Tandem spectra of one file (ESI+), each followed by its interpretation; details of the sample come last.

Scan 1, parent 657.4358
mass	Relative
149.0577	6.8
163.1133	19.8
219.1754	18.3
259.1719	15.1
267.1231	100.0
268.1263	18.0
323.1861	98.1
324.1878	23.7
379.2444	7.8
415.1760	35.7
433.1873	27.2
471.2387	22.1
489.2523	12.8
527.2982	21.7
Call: Tentatively CC(C)(C)c1cc(CCC(=O)OCC(CO)(CO)COC(=O)CCc2cc(C(C)(C)C)c(O)c(C(C)(C)C)c2)cc(C(C)(C)C)c1O (C39H60O8, [M+H]+). Class: Benzene and substituted derivatives. Retention 516 s.
Structure candidates for C39H60O8 [M+H]+, most likely first: CC(C)(C)c1cc(CCC(=O)OCC(CO)(CO)COC(=O)CCc2cc(C(C)(C)C)c(O)c(C(C)(C)C)c2)cc(C(C)(C)C)c1O: 0.63; CC(C)(C)c1cc(CCC(=O)OCC(C)(COC(=O)CCc2cc(C(C)(C)C)c(O)c(C(C)(C)C)c2)C(O)O)cc(C(C)(C)C)c1O: 0.07; something else: 0.30
Peaks: 471.2387 C27H35O7+ (loss of C12H26O); 433.1873 C23H29O8+; 415.1760 C23H27O7+; 323.1861 C18H27O5+; 267.1231 C14H19O5+; 219.1754 C15H23O+

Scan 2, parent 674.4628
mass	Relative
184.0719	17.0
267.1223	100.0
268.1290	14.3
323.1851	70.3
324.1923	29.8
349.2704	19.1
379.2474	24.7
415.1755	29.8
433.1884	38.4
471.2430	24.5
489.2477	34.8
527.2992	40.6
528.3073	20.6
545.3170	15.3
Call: [M+NH4]+ of C39H60O8, probably CC(C)(C)c1cc(CCC(=O)OCC(CO)(CO)COC(=O)CCc2cc(C(C)(C)C)c(O)c(C(C)(C)C)c2)cc(C(C)(C)C)c1O. Retention 516 s.
Structure candidates for C39H60O8 [M+NH4]+, most likely first: CC(C)(C)c1cc(CCC(=O)OCC(CO)(CO)COC(=O)CCc2cc(C(C)(C)C)c(O)c(C(C)(C)C)c2)cc(C(C)(C)C)c1O: 0.75; something else: 0.25
Peaks: 528.3073 C31H44O7+•; 489.2477 C27H37O8+ (loss of C12H27N); 433.1884 C23H29O8+; 379.2474 C22H35O5+; 324.1923 C18H28O5+•; 323.1851 C18H27O5+; 267.1223 C14H19O5+

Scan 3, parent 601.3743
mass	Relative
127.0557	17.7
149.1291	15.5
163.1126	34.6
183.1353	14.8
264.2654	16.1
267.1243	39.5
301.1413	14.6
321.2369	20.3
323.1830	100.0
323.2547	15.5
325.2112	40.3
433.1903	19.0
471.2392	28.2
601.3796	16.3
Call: By mass alone: 163.1126 C11H15O+. Retention 519 s.

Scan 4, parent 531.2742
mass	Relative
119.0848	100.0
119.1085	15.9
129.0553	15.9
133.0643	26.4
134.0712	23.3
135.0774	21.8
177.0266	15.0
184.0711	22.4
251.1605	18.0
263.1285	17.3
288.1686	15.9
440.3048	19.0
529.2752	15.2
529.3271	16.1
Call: By mass alone: 134.0712 C7H8N3+, 129.0553 C6H9O3+. Retention 522 s.

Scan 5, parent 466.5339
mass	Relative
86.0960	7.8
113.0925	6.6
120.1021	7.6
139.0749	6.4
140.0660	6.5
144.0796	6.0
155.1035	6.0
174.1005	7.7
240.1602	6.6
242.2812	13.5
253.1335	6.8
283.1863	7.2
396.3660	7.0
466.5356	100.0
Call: Best ion formula, uncertain: C32H68N+. This scan alone may not settle the call. Retention 525 s.

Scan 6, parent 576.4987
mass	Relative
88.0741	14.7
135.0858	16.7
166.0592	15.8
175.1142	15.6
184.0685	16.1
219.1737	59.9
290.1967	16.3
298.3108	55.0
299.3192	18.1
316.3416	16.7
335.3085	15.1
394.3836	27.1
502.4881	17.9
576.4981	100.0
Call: Best ion formula, uncertain: C36H66NO4+. Retention 533 s.

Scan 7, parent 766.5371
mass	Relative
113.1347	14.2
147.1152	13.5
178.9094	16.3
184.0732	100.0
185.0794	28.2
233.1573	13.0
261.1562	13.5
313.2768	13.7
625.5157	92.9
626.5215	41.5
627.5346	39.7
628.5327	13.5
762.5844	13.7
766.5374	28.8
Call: The ion is C43H77NO8P+. Retention 536 s.

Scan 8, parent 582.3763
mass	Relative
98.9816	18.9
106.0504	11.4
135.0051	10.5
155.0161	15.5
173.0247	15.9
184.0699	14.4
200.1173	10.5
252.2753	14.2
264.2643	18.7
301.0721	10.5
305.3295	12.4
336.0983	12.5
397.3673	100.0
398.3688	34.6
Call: Tentatively the lipid PS O-22:0 (C28H56NO9P, [M+H]+). Retention 541 s.
Peaks: 397.3673 C25H49O3+ (loss of C3H8NO6P); 173.0247 C6H8NO3P+•; 106.0504 C3H8NO3+

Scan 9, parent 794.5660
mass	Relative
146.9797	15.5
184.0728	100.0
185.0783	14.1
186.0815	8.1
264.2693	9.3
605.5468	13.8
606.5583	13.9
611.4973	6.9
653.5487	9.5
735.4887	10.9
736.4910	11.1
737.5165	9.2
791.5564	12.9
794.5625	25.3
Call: Best ion formula, uncertain: C45H81NO8P+. Retention 549 s.
Peaks: 794.5625 C45H81NO8P+ precursor; 736.4910 C41H71NO8P+ (loss of C4H10); 264.2693 C18H34N+

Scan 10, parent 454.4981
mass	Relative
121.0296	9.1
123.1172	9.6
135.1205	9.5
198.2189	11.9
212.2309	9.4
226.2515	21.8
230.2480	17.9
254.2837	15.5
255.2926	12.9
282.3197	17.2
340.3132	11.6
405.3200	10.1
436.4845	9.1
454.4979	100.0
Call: Best ion formula, uncertain: C30H64NO+. This scan alone may not settle the call. Retention 558 s.

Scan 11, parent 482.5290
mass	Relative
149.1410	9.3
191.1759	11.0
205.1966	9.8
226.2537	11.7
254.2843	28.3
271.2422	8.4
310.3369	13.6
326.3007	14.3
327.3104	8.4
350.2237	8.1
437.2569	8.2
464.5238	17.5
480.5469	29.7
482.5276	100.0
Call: Best ion formula, uncertain: C32H68NO+. This scan alone may not settle the call. Retention 562 s.

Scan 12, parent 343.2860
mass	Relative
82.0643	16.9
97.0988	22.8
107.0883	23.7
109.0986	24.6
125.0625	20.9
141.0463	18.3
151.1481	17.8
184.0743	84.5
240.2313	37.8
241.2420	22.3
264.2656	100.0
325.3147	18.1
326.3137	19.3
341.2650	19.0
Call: By mass alone: 151.1481 C11H19+. Retention 563 s.

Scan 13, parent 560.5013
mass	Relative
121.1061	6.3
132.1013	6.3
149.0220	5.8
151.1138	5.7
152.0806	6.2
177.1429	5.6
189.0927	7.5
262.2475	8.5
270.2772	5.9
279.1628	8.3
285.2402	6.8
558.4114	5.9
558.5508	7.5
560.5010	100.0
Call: The ion is C34H67NNaO3+. This ion alone may not settle the call. Retention 577 s.

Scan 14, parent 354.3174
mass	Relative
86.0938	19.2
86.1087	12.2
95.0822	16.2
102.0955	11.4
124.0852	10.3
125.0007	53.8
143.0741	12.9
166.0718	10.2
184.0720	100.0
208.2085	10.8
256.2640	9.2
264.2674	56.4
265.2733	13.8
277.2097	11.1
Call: No annotation. Retention 580 s.

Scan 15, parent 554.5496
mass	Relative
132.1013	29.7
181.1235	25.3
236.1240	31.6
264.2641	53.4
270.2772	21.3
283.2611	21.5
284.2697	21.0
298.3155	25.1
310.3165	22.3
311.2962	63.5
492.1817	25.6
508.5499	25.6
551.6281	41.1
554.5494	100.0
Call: Best ion formula, uncertain: C35H72NO3+. This scan alone may not settle the call. Much of the strong signal is not assigned to this ion. Retention 587 s.

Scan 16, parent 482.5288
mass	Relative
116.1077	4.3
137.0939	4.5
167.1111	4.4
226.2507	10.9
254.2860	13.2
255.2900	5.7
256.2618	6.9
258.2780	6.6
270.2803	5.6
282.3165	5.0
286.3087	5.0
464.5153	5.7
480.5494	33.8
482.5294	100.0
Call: The ion is C32H68NO+. This scan alone may not settle the call. Retention 598 s.

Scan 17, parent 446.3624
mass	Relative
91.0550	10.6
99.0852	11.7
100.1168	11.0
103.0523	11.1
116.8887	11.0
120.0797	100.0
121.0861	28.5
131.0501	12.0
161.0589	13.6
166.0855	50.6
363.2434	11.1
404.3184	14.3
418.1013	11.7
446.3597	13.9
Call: Likely formula C28H47NO3 ([M+H]+, ion C28H48NO3+). Retention 603 s.

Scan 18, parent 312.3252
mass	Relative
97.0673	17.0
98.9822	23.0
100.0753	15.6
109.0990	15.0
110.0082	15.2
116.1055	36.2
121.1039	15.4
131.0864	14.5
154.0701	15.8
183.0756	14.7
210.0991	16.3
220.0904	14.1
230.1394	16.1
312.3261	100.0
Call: Best ion formula, uncertain: C20H42NO+. This scan alone may not settle the call. Much of the strong signal is not assigned to this ion. Retention 609 s.

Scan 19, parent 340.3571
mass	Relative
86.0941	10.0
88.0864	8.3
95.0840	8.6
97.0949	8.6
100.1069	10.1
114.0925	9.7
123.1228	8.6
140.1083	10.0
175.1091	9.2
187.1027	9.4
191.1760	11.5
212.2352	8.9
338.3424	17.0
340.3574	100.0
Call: By mass alone: 88.0864 C3H10N3+. Retention 619 s.

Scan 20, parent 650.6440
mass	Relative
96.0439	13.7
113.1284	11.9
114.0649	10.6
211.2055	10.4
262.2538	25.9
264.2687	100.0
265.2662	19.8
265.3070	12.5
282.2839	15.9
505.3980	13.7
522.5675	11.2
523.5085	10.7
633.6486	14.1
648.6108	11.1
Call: Tentatively the lipid Cer 42:1;O2 (C42H83NO3, [M+H]+). Retention 620 s.
Peaks: 523.5085 C34H67O3+ (loss of C8H17N); 264.2687 C18H34N+; 262.2538 C18H32N+; 211.2055 C14H27O+; 96.0439 C5H6NO+

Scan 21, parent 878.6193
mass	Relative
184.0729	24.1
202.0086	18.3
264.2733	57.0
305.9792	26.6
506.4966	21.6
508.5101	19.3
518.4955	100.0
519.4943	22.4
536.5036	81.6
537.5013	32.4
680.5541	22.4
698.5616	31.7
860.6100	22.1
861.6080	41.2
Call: Best ion formula, uncertain: C46H88NO14+. This spectrum alone may not be enough to confirm it. Retention 621 s.

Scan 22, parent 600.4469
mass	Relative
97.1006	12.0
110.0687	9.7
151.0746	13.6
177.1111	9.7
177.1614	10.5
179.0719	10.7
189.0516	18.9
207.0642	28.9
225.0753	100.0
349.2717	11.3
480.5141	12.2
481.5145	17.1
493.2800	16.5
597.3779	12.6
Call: Best ion formula, uncertain: C33H62NO8+. This scan alone may not settle the call. Retention 636 s.

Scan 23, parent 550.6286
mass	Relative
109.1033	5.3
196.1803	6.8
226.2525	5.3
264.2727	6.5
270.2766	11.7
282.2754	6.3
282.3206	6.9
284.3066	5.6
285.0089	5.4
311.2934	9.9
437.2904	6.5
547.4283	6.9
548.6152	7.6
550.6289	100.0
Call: Best ion formula, uncertain: C38H80N+. Retention 641 s.

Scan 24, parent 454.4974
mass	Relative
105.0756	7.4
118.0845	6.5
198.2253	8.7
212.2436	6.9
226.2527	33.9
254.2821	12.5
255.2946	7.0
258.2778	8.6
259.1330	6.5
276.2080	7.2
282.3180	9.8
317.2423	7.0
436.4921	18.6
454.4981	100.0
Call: The ion is C30H64NO+. This scan alone may not settle the call. Retention 660 s.

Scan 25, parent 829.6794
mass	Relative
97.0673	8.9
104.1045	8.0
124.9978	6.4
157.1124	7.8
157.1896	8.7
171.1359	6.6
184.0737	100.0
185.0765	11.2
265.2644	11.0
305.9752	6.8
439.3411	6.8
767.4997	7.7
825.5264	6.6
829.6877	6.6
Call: Best ion formula, uncertain: C47H94N2O7P+. Class: Glycerophospholipids. Retention 664 s.
Peaks: 829.6877 C47H94N2O7P+ precursor; 265.2644 C17H33N2+; 124.9978 C4HN2O3+

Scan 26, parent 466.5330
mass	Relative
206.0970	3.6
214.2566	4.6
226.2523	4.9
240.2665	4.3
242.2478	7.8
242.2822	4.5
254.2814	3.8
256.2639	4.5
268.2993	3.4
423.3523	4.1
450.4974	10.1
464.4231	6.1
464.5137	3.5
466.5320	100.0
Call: Unknown. Retention 684 s.

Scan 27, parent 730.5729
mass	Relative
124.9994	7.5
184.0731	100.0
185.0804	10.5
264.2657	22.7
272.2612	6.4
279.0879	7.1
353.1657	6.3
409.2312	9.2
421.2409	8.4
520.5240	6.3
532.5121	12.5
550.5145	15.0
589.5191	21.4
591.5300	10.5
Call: Best ion formula, uncertain: C41H81NO7P+. Retention 688 s.
Peaks: 589.5191 C38H69O4+ (loss of C3H12NO3P); 532.5121 C35H66NO2+ (loss of C6H15O5P); 185.0804 C9H13O4+; 124.9994 C2H6O4P+

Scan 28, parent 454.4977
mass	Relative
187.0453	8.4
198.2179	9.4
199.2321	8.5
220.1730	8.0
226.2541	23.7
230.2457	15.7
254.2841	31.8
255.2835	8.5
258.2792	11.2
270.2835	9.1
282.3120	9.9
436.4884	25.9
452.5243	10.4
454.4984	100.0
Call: Best ion formula, uncertain: C30H64NO+. Retention 692 s.

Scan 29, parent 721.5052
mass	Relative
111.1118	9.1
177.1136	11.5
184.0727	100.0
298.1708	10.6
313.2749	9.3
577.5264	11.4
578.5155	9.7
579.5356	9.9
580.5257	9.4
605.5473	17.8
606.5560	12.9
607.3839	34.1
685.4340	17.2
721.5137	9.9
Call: Best ion formula, uncertain: C44H70N2O4P+. This ion alone may not settle the call. Retention 697 s.

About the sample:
Species named by the depositors: Homo sapiens
Mass spectrometer: maXis
Study design: Co-cultures of cystic fibrosis sputum samples with fermented food samples were grown in the WinCF system. Designs include fermented foods alone, sputum alone, sputum with food, and fermented foods at varying pH.
Food sample: FF6
Material: fermented food
Project: CF Sputum vs. Food
